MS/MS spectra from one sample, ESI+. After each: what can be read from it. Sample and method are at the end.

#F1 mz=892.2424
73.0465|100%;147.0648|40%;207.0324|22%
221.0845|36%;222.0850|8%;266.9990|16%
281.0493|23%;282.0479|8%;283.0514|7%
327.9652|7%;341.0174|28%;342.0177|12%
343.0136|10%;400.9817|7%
Likely siloxane background ion. (p = 0.95). Retention 1501 s.

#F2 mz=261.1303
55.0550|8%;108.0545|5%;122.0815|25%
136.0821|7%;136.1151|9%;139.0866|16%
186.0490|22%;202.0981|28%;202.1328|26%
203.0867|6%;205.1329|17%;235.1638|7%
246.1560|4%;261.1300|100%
Small ions: 122.0815 C4H12NO3+, 55.0550 C4H7+. No confident formula. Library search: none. Retention 1502 s.

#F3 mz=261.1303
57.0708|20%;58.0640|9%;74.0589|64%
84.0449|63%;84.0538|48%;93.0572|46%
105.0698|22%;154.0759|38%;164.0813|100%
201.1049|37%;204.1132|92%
Small ions: 105.0698 C8H9+. No confident formula. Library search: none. Retention 1505 s.

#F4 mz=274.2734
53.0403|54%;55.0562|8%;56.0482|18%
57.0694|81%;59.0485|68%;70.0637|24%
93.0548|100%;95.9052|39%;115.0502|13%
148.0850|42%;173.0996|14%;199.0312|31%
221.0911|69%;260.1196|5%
Main product ions: 59.0485 C3H7O+, 57.0694 C4H9+. Ion formula C16H36NO2+; adduct and structure open. Much of the strong signal is not assigned to this ion. Retention 1504 s.

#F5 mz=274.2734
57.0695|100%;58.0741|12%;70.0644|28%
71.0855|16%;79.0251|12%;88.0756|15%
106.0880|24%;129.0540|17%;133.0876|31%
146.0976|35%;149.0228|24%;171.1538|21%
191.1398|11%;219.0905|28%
Fragment formulas: 88.0756 C4H10NO+, 71.0855 C5H11+, 70.0644 C4H8N+, 57.0695 C4H9+. Ion C16H36NO2+, likely [M+H]+ of C16H35NO2; structure open. Retention 1499 s.

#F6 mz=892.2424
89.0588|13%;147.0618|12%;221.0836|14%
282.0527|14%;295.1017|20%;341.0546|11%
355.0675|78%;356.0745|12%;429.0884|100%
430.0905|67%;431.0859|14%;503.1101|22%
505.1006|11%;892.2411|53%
Likely siloxane background ion. (p = 0.95). Retention 1505 s.

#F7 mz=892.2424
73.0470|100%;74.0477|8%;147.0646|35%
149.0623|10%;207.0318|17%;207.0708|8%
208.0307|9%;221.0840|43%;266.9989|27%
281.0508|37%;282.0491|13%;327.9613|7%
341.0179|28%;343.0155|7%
Likely siloxane background ion. (p = 0.95). Retention 1499 s.

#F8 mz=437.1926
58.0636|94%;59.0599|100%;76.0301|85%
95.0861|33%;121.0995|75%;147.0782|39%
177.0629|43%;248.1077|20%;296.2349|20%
Tentative composition C24H30NaO6+. A better scan would help confirm this. Much of the strong signal is not assigned to this ion. Retention 1506 s.

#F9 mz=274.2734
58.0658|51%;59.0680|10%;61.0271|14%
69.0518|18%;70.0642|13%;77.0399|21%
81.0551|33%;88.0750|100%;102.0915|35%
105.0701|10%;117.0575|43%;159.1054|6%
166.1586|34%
Assigned ions: 102.0915 C5H12NO+, 88.0750 C4H10NO+, 58.0658 C3H8N+. Ion formula C16H36NO2+; adduct and structure open. Retention 1498 s.

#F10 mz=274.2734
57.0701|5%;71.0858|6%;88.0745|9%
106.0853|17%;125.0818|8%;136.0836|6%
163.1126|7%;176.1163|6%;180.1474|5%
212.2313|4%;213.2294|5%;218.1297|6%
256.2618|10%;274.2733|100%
Ion formula C16H36NO2+; adduct and structure open. Retention 1504 s.

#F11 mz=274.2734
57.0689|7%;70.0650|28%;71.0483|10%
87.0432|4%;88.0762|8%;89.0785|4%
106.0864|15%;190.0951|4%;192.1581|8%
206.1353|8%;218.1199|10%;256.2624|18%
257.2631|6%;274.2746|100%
Peaks explained: 106.0864 C4H12NO2+, 70.0650 C4H8N+. Ion C16H36NO2+, likely [M+H]+ of C16H35NO2; structure open. Retention 1498 s.

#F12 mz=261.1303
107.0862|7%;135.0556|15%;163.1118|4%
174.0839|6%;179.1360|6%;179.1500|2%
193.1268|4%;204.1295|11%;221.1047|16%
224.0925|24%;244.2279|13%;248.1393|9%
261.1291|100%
Small ions: 163.1118 C11H15O+, 107.0862 C8H11+. No confident formula. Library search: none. Retention 1500 s.

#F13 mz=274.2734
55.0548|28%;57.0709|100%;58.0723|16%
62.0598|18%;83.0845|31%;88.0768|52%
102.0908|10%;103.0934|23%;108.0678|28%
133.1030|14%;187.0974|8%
Assigned ions: 88.0768 C4H10NO+, 57.0709 C4H9+, 55.0548 C4H7+. Ion C16H36NO2+, likely [M+H]+ of C16H35NO2; structure open. (p = 0.78). Retention 1501 s.
Chance of each structure: 31% Lauryldiethanolamine, CCCCCCCCCCCCN(CCO)CCO as [M+H]+ | 14% Palmitic acid, CCCCCCCCCCCCCCCC(=O)O as [M+NH4]+ | 55% other

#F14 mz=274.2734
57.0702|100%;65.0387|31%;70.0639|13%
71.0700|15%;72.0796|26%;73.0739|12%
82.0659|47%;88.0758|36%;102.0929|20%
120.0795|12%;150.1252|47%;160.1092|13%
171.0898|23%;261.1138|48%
Peaks explained: 88.0758 C4H10NO+, 82.0659 C5H8N+, 65.0387 C5H5+, 57.0702 C4H9+. Ion formula C16H36NO2+; adduct and structure open. Retention 1504 s.

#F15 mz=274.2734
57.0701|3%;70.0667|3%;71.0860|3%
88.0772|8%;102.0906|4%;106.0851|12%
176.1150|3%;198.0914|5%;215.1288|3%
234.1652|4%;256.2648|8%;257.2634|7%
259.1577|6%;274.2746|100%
Mass differences fit H2O to 256.2648. Peaks explained: 256.2648 C16H34NO+, 102.0906 C5H12NO+, 71.0860 C5H11+, 57.0701 C4H9+. Ion formula C16H36NO2+; adduct and structure open. Retention 1502 s.

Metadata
Organism: Tolypocladium inflatum
Instrument: 6545 Q-TOF LC/MS
Preparation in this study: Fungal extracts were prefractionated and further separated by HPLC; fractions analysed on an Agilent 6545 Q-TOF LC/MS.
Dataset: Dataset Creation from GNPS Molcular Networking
Tags: fungi, peptaibols, peptaibiotics, tolypocladamide
MassIVE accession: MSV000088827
